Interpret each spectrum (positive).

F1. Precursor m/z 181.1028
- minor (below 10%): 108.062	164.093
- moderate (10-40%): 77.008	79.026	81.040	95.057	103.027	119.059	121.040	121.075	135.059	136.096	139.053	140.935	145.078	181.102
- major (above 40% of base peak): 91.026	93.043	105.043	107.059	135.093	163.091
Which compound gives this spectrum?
Losses from the precursor: H2O to 163.091, C2H6O to 135.059. Retention time: 2.5 min.

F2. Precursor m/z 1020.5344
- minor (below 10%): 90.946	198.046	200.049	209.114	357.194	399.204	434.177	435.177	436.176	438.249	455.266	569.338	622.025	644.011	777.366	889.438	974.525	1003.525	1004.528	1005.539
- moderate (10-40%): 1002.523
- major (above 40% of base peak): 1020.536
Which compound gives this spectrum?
Losses from the precursor: H2O to 1002.523, CH2O2 to 974.525. Retention time: 3.0 min.

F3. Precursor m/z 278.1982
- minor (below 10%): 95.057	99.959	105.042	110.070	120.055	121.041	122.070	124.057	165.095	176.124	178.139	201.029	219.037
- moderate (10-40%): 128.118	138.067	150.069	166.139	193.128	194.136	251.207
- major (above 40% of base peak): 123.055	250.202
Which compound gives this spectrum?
Losses from the precursor: CO to 250.202. Retention time: 3.3 min.

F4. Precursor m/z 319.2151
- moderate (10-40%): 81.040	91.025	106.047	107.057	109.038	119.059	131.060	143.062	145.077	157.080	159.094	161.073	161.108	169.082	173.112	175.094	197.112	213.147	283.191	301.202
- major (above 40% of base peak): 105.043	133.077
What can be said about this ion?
Losses from the precursor: H2O to 301.202, 2 H2O to 283.191. Retention time: 3.4 min.

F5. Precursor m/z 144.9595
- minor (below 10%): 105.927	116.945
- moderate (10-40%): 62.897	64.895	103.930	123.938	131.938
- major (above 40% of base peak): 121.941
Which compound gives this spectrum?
Likely inorganic or metal-containing ion. (p = 0.80). Retention time: 11.8 min.

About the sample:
Source: Cyanobacteria
MS platform: maXis
Study design: Cyanobacteria crude extracts and solid-phase extraction (SPE) fractions were analysed by LC-MS/MS for molecular networking. The runs include extracts, fractions, pooled QC and methanol blanks, with no designed comparison between conditions.
Preparation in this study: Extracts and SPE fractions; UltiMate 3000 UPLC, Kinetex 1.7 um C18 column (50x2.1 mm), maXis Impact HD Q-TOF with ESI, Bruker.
Sample metadata: method: C18 reversed phase, ESI, maXis Q-TOF
Data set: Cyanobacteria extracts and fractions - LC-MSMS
